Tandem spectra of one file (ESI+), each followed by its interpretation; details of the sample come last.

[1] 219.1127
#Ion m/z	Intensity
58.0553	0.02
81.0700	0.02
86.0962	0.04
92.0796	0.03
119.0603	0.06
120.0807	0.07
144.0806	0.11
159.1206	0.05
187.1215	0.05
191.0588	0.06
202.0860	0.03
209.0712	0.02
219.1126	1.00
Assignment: Ion C12H15N2O2+, likely [M+H]+ of C12H14N2O2; structure open. Estimated probability 0.83. It comes off at 8.0 min.
Assigned peaks: 81.0700: C6H9+ (loss of C6H6N2O2); 119.0603: C7H7N2+ (loss of C5H8O2); 120.0807: C8H10N+ (loss of C4H5NO2); 144.0806: C10H10N+ (loss of C2H5NO2); 202.0860: C12H12NO2+ (loss of NH3); 219.1126: C12H15N2O2+ precursor

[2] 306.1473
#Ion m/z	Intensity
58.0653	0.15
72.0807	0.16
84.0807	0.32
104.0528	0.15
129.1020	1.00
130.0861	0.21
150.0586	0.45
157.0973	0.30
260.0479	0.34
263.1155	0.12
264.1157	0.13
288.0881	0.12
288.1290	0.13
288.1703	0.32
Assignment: By mass alone: 157.0973 C7H13N2O2+, 130.0861 C6H12NO2+, 129.1020 C6H13N2O+, 84.0807 C5H10N+, 72.0807 C4H10N+, 58.0653 C3H8N+. Often a marker: 84.0807 (lysine or pipecolate immonium); isomers are possible. It comes off at 8.1 min.

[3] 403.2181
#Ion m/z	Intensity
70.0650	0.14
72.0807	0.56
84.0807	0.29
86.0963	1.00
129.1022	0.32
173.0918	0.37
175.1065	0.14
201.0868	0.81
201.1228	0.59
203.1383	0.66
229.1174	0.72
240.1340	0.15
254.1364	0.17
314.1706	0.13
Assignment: Ranked ion formulas (unconfirmed): C17H31N4O7+ (80% of fragment height). By mass alone: 173.0918 C7H13N2O3+, 129.1022 C6H13N2O+, 86.0963 C5H12N+, 84.0807 C5H10N+, 72.0807 C4H10N+, 70.0650 C4H8N+. Often a marker: 86.0963 (leucine or isoleucine immonium), 84.0807 (lysine or pipecolate immonium); isomers are possible. It comes off at 8.0 min.

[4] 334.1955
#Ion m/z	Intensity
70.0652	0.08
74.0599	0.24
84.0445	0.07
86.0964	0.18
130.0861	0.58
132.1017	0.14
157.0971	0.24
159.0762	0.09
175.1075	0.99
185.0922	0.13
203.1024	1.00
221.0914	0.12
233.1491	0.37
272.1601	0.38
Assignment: Tentatively Thr-Thr-Leu, CC(C)CC(NC(=O)C(NC(=O)C(N)C(C)O)C(C)O)C(=O)O or a related isomer (C14H27N3O6, [M+H]+). Class: Polypeptides. Estimated probability 0.51. It comes off at 8.2 min.
Assigned peaks: 70.0652: C4H8N+; 74.0599: C3H8NO+; 84.0445: C4H6NO+; 86.0964: C5H12N+; 130.0861: C6H12NO2+; 132.1017: C6H14NO2+; 157.0971: C7H13N2O2+ (loss of C7H15NO4); 159.0762: C6H11N2O3+ (loss of C8H17NO3); 175.1075: C7H15N2O3+ (loss of C7H13NO3); 185.0922: C8H13N2O3+ (loss of C6H15NO3); 203.1024: C8H15N2O4+ (loss of C6H13NO2); 221.0914: C11H13N2O3+ (loss of C3H15NO3); 233.1491: C10H21N2O4+ (loss of C4H7NO2); 272.1601: C12H22N3O4+ (loss of C2H6O2)
Chance of each structure for C14H27N3O6 [M+H]+: Thr-Thr-Leu, CC(C)CC(NC(=O)C(NC(=O)C(N)C(C)O)C(C)O)C(=O)O (15%); Thr-Thr-Ile, CCC(C)C(NC(=O)C(NC(=O)C(N)C(C)O)C(C)O)C(=O)O (11%); not listed (74%)

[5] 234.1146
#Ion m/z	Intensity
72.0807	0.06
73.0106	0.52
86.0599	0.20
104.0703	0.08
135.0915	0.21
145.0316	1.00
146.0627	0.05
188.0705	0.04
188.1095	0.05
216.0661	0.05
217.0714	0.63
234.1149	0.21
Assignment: Ion formula probably C10H20NO3S+. This spectrum alone may not be enough to confirm it. Estimated probability 0.60. It comes off at 8.1 min.
Assigned peaks: 72.0807: C4H10N+ (loss of C6H10O3S); 73.0106: C3H5S+ (loss of C7H15NO3); 86.0599: C4H8NO+ (loss of C6H12O2S); 104.0703: C4H10NO2+ (loss of C6H10OS); 145.0316: C6H9O2S+ (loss of C4H11NO); 146.0627: C6H12NOS+ (loss of C4H8O2); 188.1095: C9H18NOS+ (loss of CH2O2); 234.1149: C10H20NO3S+ precursor

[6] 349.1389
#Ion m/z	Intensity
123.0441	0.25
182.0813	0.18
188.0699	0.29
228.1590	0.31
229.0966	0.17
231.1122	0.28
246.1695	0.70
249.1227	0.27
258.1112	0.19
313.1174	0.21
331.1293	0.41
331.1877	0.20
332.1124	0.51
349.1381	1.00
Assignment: Ion formula probably C17H21N2O6+. Estimated probability 0.83. It comes off at 8.5 min.
Assigned peaks: 123.0441: C7H7O2+; 182.0813: C9H12NO3+ (loss of C8H9NO3); 188.0699: C11H10NO2+ (loss of C6H11NO4); 229.0966: C13H13N2O2+ (loss of C4H8O4); 231.1122: C13H15N2O2+ (loss of C4H6O4); 249.1227: C13H17N2O3+ (loss of C4H4O3); 258.1112: C15H16NO3+ (loss of C2H5NO3); 313.1174: C17H17N2O4+ (loss of 2 H2O); 331.1293: C17H19N2O5+ (loss of H2O); 332.1124: C17H18NO6+ (loss of NH3); 349.1381: C17H21N2O6+ precursor

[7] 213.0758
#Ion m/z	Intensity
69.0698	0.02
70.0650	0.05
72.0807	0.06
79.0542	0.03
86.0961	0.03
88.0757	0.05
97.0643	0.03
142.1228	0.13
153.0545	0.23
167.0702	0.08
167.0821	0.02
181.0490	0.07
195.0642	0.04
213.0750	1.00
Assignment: Neutral losses: CH4O to 181.0490, CH2O2 to 167.0702, C2H4O2 to 153.0545. By mass alone: 167.0702 C9H11O3+, 153.0545 C8H9O3+, 97.0643 C6H9O+, 79.0542 C6H7+, 70.0650 C4H8N+, 69.0698 C5H9+. Often a marker: 70.0650 (proline immonium); isomers are possible. It comes off at 8.4 min.

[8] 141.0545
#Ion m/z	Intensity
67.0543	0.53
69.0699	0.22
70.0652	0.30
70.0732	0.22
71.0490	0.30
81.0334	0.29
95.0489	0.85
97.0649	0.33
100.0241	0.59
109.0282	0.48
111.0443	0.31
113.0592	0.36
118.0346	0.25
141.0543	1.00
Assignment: Neutral losses: CO to 113.0592, CH4O to 109.0282, CH2O2 to 95.0489, C2H2O3 to 67.0543. By mass alone: 113.0592 C6H9O2+, 111.0443 C6H7O2+, 109.0282 C6H5O2+, 97.0649 C6H9O+, 95.0489 C6H7O+, 81.0334 C5H5O+, 71.0490 C4H7O+, 69.0699 C5H9+, 67.0543 C5H7+. It comes off at 8.0 min.

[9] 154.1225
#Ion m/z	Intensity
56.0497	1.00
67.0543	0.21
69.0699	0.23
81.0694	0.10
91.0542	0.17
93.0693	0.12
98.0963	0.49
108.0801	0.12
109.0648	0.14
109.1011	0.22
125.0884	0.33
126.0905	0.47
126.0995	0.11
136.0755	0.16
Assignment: Neutral losses: C2H4 to 126.0905, CH3NO to 109.1011, C2H7N to 109.0648, C2H6O to 108.0801. By mass alone: 109.1011 C8H13+, 109.0648 C7H9O+, 108.0801 C7H10N+, 98.0963 C6H12N+, 93.0693 C7H9+, 81.0694 C6H9+, 69.0699 C5H9+, 67.0543 C5H7+, 56.0497 C3H6N+. It comes off at 8.2 min.

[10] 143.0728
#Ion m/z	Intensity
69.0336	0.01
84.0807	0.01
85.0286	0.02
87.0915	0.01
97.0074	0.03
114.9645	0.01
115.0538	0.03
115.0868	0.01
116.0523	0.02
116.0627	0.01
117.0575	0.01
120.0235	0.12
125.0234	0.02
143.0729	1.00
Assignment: By mass alone: 115.0538 C9H7+. It comes off at 8.2 min.

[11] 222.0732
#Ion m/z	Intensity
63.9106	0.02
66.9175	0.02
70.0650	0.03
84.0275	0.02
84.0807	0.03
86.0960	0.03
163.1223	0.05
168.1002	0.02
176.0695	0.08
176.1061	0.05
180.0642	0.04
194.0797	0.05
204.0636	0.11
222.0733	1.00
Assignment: Composition C9H13NNaO4+; not identified further. Another ion of the same compound would help confirm this. It comes off at 7.9 min.

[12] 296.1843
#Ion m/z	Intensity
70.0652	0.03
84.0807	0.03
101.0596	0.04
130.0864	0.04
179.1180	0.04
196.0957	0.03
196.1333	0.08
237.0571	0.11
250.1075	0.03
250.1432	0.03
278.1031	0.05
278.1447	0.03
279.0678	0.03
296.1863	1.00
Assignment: Neutral losses: C2H6O to 250.1432. By mass alone: 130.0864 C6H12NO2+, 101.0596 C5H9O2+, 84.0807 C5H10N+, 70.0652 C4H8N+. Often a marker: 84.0807 (lysine or pipecolate immonium), 70.0652 (proline immonium); isomers are possible. It comes off at 8.5 min.

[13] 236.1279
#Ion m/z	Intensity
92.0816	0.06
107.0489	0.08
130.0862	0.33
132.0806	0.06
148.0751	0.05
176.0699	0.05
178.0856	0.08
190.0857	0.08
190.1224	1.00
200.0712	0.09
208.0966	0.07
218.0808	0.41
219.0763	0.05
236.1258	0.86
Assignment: Neutral losses: CH2O2 to 190.1224. By mass alone: 132.0806 C9H10N+, 130.0862 C6H12NO2+, 107.0489 C7H7O+. It comes off at 8.4 min.

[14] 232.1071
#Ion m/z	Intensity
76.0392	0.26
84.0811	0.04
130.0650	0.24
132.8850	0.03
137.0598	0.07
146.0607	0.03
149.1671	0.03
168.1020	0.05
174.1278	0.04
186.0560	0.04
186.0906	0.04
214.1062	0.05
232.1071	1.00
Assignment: Ranked ion formulas (unconfirmed): C12H14N3O2+ (62% of fragment height). By mass alone: 168.1020 C9H14NO2+, 137.0598 C8H9O2+, 130.0650 C9H8N+, 84.0811 C5H10N+, 76.0392 C2H6NO2+. Often a marker: 130.0650 (indole methylene), 84.0811 (lysine or pipecolate immonium); isomers are possible. It comes off at 8.5 min.

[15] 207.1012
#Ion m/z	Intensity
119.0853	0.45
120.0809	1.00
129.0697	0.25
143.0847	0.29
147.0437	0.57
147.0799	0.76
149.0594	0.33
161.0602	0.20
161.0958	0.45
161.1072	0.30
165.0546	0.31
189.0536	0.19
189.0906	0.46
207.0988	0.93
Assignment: Neutral losses: H2O to 189.0906, C3H6 to 165.0546, CH2O2 to 161.0958, C2H4O2 to 147.0799. By mass alone: 161.1072 C10H13N2+, 129.0697 C10H9+, 119.0853 C9H11+. It comes off at 8.3 min.

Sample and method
Sample origin: Homo sapiens
Extract: wet
Treatment: vegan diet
Material: stool
Method: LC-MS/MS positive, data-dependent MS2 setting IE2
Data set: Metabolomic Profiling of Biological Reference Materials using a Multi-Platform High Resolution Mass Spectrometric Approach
